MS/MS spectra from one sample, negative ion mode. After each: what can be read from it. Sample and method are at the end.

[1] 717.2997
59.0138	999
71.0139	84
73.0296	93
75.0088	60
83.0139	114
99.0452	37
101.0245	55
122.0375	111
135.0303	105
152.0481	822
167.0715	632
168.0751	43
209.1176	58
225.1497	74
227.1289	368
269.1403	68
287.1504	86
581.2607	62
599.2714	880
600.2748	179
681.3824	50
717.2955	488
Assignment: Fragments with one fitting formula: 101.0245 C4H5O3-, 83.0139 C4H3O2-, 75.0088 C2H3O3-, 73.0296 C3H5O2-, 71.0139 C3H3O2-, 59.0138 C2H3O2-. No confident formula. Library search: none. Collision energy 27.5.

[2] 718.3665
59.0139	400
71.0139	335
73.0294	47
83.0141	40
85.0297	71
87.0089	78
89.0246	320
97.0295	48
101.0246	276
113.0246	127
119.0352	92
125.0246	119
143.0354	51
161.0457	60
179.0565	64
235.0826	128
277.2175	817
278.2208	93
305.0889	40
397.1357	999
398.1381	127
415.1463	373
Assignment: Tentative formulas, best first: C34H56NO15- (score 0.89, explains 92%). Assuming C34H56NO15-: peaks explained: 415.1463 C15H27O13-, 397.1357 C15H25O12-, 305.0889 C12H17O9-, 277.2175 C18H29O2-, 235.0826 C9H15O7-, 179.0565 C6H11O6-, 161.0457 C6H9O5-, 143.0354 C6H7O4-, 125.0246 C6H5O3-, 119.0352 C4H7O4-, 113.0246 C5H5O3-, 101.0246 C4H5O3-, 97.0295 C5H5O2-, 89.0246 C3H5O3-, 87.0089 C3H3O3-, 85.0297 C4H5O2-, 83.0141 C4H3O2-, 73.0294 C3H5O2-, 71.0139 C3H3O2-, 59.0139 C2H3O2-. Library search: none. Collision energy 27.5.

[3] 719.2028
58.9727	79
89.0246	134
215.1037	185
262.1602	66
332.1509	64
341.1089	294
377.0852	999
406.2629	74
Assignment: Tentative formulas, best first: C24H40N4O19P- (score 0.53, explains 92%). Assuming C24H40N4O19P-: fragments: 332.1509 C18H22NO5-, 262.1602 C19H20N-, 215.1037 C9H15N2O4-, 89.0246 C3H5O3-. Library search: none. Collision energy 27.5.

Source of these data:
Study organism: Platycodon grandiflorus
MS platform: Q Exactive
Study: Reference metabolome of Platycodon grandiflorus, several tissues, redundant spectra removed
